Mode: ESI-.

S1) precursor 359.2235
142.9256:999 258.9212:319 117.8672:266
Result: Tentative composition C22H31O4-. Much of the strong signal is not assigned to this ion. RT = 761 s Energy setting: 40.

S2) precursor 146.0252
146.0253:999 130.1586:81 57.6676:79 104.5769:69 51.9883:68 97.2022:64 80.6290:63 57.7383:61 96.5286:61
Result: Tentative composition C8H4NO2-. This scan alone may not settle the call. RT = 761 s Energy setting: 40.

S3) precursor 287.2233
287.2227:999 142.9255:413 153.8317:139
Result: Tentative composition C16H31O4-. This scan alone may not settle the call. RT = 761 s Energy setting: 40.

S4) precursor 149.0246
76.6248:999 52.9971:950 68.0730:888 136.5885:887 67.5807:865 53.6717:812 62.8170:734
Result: Tentative composition C8H5O3-. This scan alone may not settle the call. Much of the strong signal is not assigned to this ion. RT = 761 s Energy setting: 40.

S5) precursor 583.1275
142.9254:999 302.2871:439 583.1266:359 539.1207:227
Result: Reads as inorganic or metal-containing ion. This scan alone may not settle the call. Confidence 0.78. RT = 761 s Energy setting: 40.

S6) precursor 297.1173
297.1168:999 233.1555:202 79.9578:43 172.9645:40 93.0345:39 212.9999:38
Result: Tentative composition C15H21O4S-. Confidence 0.59. RT = 762 s Energy setting: 40.
Chance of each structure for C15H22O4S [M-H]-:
4-nonanoylbenzenesulfonic acid, CCCCCCCCC(=O)c1ccc(S(=O)(=O)O)cc1, p=0.24
4-(7-methyloctanoyl)benzenesulfonic acid, CC(C)CCCCCC(=O)c1ccc(S(=O)(=O)O)cc1, p=0.05
other, p=0.71
Peak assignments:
m/z 93.0345 C6H5O-
m/z 233.1555 C15H21O2- loss of O2S
m/z 297.1168 precursor

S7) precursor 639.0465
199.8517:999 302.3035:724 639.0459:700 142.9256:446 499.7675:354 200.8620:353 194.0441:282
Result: Reads as inorganic or metal-containing ion. Confidence 0.65. RT = 762 s Energy setting: 40.

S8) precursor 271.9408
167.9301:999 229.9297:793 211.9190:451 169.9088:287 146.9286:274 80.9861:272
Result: Reads as inorganic or metal-containing ion. Confidence 0.80. RT = 762 s Energy setting: 40.

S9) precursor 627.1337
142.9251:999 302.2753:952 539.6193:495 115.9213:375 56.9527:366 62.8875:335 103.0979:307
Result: Reads as inorganic or metal-containing ion. Confidence 0.65. RT = 762 s Energy setting: 40.

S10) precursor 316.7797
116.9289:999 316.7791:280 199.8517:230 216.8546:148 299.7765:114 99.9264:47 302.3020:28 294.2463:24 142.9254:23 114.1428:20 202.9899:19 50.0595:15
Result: Reads as inorganic or metal-containing ion. Confidence 0.80. RT = 763 s Energy setting: 40.

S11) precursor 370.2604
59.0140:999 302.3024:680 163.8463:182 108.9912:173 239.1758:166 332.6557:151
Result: Tentative composition C20H36NO5-. Much of the strong signal is not assigned to this ion. RT = 763 s Energy setting: 40.

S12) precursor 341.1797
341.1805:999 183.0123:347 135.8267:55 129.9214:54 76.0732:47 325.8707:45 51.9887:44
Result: Tentative composition C18H29O4S-. This scan alone may not settle the call. Confidence 0.70. RT = 764 s Energy setting: 40.
Peak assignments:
m/z 183.0123 C8H7O3S-
m/z 341.1805 precursor

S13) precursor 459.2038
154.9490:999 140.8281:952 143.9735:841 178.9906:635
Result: Tentative composition C25H31O8-. This scan alone may not settle the call. Much of the strong signal is not assigned to this ion. RT = 765 s Energy setting: 40.

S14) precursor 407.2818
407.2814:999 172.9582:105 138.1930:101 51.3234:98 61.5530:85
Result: Tentative composition C24H39O5-. This scan alone may not settle the call. RT = 765 s Energy setting: 40.

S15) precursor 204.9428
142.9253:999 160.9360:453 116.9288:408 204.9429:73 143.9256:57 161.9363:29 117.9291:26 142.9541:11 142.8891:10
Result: Reads as inorganic or metal-containing ion. Confidence 0.80. RT = 766 s Energy setting: 40.

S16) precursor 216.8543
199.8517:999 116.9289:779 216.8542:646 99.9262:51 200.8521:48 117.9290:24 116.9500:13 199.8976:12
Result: Reads as inorganic or metal-containing ion. Confidence 0.80. RT = 767 s Energy setting: 40.

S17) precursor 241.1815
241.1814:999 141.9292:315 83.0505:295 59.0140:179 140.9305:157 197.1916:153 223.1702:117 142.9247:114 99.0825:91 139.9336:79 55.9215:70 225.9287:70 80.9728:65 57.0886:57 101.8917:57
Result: Likely formula C14H26O3 ([M-H]-, ion C14H25O3-). RT = 768 s Energy setting: 40.

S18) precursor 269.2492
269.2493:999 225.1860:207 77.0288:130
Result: Ion formula C17H33O2-; adduct and structure open. This scan alone may not settle the call. Confidence 0.93. RT = 768 s Energy setting: 40.
Peak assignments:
m/z 225.1860 C14H25O2- loss of C3H8
m/z 269.2493 precursor

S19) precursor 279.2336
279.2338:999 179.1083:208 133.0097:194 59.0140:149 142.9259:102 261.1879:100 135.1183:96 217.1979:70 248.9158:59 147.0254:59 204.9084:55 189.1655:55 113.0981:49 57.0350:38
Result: Likely formula C18H32O2 ([M-H]-, ion C18H31O2-). The spectrum may be mixed. RT = 768 s Energy setting: 40.

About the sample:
Species: Mus musculus
Acquired on: Thermo Q Exactive HF hybrid Orbitrap
Study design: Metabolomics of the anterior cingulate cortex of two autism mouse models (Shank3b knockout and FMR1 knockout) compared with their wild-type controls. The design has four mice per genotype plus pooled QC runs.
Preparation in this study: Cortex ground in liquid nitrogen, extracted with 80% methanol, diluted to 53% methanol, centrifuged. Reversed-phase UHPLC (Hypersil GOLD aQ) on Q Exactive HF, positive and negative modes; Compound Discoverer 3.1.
Sample metadata: material: anterior cingulate cortex; genotype: wild type; strain: FVB129 (wild-type control for FMR1); sample source: Anterior Cingulate Cortex
Study: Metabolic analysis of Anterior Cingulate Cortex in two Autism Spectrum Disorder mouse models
